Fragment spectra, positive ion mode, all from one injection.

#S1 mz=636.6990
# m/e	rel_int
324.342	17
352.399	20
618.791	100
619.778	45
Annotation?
Likely inorganic or metal-containing ion. This scan alone may not settle the call. Eluted at 1682 s.

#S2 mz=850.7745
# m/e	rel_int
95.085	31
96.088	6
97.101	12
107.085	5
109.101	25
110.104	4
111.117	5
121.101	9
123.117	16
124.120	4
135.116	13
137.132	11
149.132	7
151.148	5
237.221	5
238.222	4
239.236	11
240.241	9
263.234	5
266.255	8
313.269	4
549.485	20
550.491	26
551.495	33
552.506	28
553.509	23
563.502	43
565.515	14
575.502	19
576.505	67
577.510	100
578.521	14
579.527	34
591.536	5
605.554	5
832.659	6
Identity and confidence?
Ion formula C53H102NO6+; adduct and structure open. What was isolated is the M+2 isotope of that ion. Eluted at 1682 s.

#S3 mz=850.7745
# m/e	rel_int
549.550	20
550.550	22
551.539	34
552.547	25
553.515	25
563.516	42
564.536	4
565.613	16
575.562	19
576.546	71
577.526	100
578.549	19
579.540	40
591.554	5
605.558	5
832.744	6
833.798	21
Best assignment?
Tentative composition C53H102NO6+. What was isolated is the M+2 isotope of that ion. Eluted at 1682 s.

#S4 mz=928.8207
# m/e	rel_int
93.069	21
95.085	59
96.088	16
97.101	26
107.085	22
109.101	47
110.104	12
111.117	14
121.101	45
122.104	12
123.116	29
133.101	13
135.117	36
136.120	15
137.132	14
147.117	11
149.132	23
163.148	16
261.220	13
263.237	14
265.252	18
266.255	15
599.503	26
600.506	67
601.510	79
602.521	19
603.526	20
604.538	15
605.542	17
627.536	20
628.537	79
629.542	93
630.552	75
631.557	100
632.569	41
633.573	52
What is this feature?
Ion formula C59H108NO6+; adduct and structure open. What was isolated is the M+2 isotope of that ion. Eluted at 1682 s.

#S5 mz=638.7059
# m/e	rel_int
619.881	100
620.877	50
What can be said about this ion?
Likely inorganic or metal-containing ion. This scan alone may not settle the call. Eluted at 1685 s.

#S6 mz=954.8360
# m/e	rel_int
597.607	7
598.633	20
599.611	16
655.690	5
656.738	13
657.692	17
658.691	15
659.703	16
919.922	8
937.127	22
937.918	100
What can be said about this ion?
Tentative composition C61H110NO6+. What was isolated is the M+2 isotope of that ion. Eluted at 1685 s.

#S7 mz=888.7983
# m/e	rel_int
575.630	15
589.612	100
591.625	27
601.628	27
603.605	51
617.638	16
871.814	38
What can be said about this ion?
Tentative composition C56H106NO6+. Eluted at 1687 s.
Peak formulas, by exact mass: 601.628 C42H81O+ | 603.605 C41H79O2+

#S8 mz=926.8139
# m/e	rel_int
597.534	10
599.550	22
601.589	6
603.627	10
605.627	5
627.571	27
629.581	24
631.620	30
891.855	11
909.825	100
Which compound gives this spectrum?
Tentative composition C59H108NO6+. Eluted at 1688 s.

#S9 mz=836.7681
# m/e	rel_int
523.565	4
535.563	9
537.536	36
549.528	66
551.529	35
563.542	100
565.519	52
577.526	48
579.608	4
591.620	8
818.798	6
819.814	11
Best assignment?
Ion formula C52H102NO6+; adduct and structure open. Eluted at 1689 s.

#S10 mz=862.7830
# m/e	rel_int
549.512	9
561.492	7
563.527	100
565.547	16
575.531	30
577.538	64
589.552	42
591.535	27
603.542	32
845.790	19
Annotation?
Tentative composition C54H104NO6+. Eluted at 1690 s.
Peak formulas, by exact mass: 589.552 C39H73O3+ | 591.535 C38H71O4+

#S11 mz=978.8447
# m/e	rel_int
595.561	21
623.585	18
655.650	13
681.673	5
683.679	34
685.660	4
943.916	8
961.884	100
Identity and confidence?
Ion formula C63H112NO6+; adduct and structure open. Some main peaks are unassigned, so the spectrum may be mixed. Eluted at 1690 s.

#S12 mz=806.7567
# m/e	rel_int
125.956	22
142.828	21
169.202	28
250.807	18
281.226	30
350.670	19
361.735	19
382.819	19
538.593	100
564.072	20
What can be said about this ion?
Tentative composition C51H100NO5+. Eluted at 1692 s.

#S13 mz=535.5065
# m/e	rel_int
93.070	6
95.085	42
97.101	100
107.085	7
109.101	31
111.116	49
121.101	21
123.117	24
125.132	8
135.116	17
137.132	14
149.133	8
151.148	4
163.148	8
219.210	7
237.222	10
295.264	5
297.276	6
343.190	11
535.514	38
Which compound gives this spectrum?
Tentative composition C35H67O3+. Eluted at 1692 s.
Peak formulas, by exact mass: 93.070 C7H9+ | 95.085 C7H11+ | 97.101 C7H13+ | 107.085 C8H11+ | 109.101 C8H13+ | 111.116 C8H15+ | 121.101 C9H13+ | 123.117 C9H15+ | 125.132 C9H17+ | 135.116 C10H15+ | 137.132 C10H17+ | 149.133 C11H17+ | 151.148 C11H19+ | 163.148 C12H19+ | 219.210 C16H27+ | 237.222 C16H29O+

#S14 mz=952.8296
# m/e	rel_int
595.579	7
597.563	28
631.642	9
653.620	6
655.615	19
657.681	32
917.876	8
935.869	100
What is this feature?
Tentative composition C61H110NO6+. Some main peaks are unassigned, so the spectrum may be mixed. Eluted at 1693 s.

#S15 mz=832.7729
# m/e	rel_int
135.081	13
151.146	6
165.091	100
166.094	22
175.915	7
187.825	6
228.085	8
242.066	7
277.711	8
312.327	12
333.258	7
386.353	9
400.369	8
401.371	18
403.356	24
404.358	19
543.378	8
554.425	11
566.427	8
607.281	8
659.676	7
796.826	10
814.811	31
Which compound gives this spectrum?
Tentative composition C53H102NO5+. Eluted at 1694 s.
Peak formulas, by exact mass: 135.081 C9H11O+ | 165.091 C10H13O2+ | 312.327 C20H42NO+ | 333.258 C25H33+ | 403.356 C27H47O2+

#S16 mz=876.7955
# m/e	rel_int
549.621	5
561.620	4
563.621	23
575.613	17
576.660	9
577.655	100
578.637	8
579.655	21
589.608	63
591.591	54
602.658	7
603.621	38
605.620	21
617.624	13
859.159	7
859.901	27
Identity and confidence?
Ion formula C55H106NO6+; adduct and structure open. This scan alone may not settle the call. Eluted at 1694 s.

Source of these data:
Source given for the study: soil microbial community
MS platform: LTQ Orbitrap Velos Pro
Preparation in this study: Soil extracted with MPLEx (chloroform/methanol/water); lipid layer analysed by reversed-phase LC-MS/MS (CSH C18, 34 min gradient) on an LTQ Orbitrap Velos Pro, positive mode, HCD and CID.
Study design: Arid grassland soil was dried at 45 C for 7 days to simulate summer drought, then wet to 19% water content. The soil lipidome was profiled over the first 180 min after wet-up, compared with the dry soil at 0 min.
Material: arid grassland soil
Method: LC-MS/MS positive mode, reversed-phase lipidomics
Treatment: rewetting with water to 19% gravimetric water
Time: 10 min after wet-up
Data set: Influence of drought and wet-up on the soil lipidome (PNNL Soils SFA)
Keywords: soil lipidomics, drought, wet-up
